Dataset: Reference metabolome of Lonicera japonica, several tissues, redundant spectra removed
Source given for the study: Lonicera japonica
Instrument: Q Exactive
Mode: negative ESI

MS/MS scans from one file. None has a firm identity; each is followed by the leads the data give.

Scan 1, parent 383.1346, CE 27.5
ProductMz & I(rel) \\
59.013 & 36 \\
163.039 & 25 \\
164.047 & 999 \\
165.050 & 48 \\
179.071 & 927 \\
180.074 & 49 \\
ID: Ion formula probably C18H23O9-. This spectrum alone may not be enough to confirm it.

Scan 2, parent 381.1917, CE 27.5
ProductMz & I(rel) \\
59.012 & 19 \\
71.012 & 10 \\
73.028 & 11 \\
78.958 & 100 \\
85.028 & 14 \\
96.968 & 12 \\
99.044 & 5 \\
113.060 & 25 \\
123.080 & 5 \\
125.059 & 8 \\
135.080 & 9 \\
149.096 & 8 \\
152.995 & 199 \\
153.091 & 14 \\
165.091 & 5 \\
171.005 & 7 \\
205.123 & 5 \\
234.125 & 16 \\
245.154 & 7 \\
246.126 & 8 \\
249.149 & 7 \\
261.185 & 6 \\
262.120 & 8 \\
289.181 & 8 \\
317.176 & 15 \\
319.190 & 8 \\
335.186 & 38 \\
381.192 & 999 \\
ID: Ion formula probably C20H29O7-.

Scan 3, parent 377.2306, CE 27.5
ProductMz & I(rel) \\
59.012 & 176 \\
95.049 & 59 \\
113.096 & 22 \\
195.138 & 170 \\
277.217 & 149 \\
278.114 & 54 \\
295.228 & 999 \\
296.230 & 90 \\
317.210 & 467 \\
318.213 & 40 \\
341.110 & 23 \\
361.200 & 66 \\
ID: Neutral losses: C2H4O2 to 317.210.

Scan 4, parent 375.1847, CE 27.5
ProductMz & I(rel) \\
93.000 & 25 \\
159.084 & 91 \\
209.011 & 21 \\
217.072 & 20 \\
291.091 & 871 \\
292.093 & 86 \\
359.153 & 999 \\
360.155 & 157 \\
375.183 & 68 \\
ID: Tentative formulas, best first: C18H31O6S-, score 0.18.

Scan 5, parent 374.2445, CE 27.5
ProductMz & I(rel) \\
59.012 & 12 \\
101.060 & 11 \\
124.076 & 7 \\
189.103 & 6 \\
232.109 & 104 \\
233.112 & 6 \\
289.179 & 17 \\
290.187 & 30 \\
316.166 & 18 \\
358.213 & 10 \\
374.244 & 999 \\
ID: Composition C21H32N3O3-; not identified further.

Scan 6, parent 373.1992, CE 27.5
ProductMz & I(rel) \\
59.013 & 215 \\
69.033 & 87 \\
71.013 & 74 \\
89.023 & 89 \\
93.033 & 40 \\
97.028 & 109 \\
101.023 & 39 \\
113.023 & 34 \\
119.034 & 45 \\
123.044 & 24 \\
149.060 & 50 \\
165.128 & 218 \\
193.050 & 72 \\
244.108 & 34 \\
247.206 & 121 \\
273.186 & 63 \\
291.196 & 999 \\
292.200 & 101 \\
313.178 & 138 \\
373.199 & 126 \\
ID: Neutral losses: C2H4O2 to 313.178.

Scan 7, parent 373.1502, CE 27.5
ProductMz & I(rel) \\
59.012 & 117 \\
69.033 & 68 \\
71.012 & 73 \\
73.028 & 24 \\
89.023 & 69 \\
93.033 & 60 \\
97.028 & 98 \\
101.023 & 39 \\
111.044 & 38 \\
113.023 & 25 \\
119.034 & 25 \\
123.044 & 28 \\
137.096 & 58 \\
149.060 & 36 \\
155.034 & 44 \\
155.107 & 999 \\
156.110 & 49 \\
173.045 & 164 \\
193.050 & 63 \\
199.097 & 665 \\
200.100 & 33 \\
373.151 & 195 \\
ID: Ion formula probably C17H25O9-. This spectrum alone may not be enough to confirm it.

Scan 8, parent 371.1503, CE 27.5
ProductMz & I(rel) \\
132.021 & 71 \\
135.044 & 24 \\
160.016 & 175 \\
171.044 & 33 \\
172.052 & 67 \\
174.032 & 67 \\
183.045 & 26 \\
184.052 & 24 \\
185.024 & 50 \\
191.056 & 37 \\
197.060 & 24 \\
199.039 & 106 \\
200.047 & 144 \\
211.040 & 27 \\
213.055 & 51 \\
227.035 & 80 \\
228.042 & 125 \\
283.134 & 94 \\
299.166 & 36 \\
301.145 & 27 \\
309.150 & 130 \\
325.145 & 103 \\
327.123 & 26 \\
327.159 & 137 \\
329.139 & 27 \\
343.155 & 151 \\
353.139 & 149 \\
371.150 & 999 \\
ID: Peaks explained: 353.139 C21H21O5-, 343.155 C20H23O5-, 325.145 C20H21O4-, 309.150 C20H21O3-, 283.134 C18H19O3-, 227.035 C13H7O4-. Composition C21H23O6-; not identified further. (p = 0.99)

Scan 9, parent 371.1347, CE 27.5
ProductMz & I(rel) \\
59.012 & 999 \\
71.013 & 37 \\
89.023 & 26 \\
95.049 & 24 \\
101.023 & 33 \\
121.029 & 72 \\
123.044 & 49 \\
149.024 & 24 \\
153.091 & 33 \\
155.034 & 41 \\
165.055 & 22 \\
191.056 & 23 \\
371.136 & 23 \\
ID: Composition C17H23O9-; not identified further.

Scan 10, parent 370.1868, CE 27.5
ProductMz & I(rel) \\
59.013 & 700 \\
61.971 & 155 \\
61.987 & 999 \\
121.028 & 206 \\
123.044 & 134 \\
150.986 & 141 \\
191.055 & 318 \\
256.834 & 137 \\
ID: Ion formula probably C18H28NO7-.

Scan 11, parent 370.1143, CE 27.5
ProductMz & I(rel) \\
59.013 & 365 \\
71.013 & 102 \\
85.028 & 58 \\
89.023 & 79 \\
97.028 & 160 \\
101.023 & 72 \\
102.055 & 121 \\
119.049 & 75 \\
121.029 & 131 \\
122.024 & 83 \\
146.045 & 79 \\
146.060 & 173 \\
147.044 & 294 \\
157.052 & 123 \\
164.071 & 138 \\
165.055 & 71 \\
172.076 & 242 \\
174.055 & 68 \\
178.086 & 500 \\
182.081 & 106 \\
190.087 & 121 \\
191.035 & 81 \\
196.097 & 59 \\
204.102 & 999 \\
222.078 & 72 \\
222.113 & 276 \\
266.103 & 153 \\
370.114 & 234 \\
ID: Main product ions: 222.078 C11H12NO4-, 191.035 C10H7O4-, 174.055 C10H8NO2-. Ion formula probably C16H20NO9-.

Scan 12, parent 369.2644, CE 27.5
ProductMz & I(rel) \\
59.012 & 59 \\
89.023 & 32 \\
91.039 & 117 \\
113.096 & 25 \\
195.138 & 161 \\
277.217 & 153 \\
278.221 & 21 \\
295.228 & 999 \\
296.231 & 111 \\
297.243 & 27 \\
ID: Tentative formulas, best first: C21H37O5-, score 0.83.

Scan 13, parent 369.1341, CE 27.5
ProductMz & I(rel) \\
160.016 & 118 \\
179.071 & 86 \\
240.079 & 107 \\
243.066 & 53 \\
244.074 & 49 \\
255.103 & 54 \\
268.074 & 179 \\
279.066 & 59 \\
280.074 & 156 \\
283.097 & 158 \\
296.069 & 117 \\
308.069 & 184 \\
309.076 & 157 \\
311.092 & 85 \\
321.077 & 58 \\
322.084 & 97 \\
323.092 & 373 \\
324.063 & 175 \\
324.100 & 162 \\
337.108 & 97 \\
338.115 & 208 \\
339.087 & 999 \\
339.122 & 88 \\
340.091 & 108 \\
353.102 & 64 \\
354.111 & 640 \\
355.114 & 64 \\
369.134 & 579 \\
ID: Ion C21H21O6-, likely [M-H]- of C21H22O6; structure open.

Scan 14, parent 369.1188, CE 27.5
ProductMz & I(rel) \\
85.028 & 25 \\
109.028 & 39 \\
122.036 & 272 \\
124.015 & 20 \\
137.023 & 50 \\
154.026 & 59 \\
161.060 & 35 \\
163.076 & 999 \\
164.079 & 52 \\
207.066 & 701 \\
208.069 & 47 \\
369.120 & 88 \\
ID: Neutral losses: C6H10O5 to 207.066. Low-mass fragments fit 122.036 C5H4N3O-.

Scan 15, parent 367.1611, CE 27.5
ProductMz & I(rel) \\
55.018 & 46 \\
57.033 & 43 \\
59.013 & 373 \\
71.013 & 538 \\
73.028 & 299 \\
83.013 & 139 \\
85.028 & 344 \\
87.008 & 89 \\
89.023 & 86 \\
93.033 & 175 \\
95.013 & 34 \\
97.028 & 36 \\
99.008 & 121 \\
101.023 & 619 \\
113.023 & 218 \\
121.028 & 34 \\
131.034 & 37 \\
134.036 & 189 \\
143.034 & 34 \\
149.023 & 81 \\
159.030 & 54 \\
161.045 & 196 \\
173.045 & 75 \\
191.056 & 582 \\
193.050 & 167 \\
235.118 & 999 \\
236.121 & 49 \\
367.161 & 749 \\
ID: Neutral losses: C5H8O4 to 235.118. Low-mass fragments fit 159.030 C6H7O5-.

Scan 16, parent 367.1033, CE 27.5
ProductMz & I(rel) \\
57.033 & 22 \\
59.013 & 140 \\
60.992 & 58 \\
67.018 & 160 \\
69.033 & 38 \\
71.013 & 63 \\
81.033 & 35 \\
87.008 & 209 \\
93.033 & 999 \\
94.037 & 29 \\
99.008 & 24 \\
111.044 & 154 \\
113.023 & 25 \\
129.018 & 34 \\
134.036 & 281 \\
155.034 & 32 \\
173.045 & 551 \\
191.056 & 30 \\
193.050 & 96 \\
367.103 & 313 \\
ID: Ion formula probably C17H19O9-. This spectrum alone may not be enough to confirm it.

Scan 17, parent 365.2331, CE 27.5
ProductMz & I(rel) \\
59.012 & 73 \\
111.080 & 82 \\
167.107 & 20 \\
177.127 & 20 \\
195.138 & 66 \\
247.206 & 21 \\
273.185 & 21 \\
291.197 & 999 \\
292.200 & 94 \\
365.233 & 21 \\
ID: Tentative formulas, best first: C21H33O5-, score 0.48.

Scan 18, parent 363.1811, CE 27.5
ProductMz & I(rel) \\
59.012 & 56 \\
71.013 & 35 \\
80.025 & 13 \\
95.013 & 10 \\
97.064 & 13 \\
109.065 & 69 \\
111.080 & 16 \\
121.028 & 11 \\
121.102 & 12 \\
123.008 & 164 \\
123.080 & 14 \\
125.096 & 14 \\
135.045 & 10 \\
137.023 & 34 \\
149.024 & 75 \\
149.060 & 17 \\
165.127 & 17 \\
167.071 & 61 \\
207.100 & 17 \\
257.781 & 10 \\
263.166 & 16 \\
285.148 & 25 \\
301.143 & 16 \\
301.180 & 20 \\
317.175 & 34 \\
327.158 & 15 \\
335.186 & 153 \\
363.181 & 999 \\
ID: Assigned ions: 263.166 C16H23O3-, 149.060 C9H9O2-, 135.045 C8H7O2-. Composition C20H27O6-; not identified further.

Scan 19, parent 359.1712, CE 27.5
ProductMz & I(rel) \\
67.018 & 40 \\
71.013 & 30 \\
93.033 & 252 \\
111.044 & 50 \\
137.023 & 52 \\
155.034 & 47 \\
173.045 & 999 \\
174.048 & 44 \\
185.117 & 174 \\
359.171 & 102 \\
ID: Tentative formulas, best first: C18H23N4O4-, score 0.09.
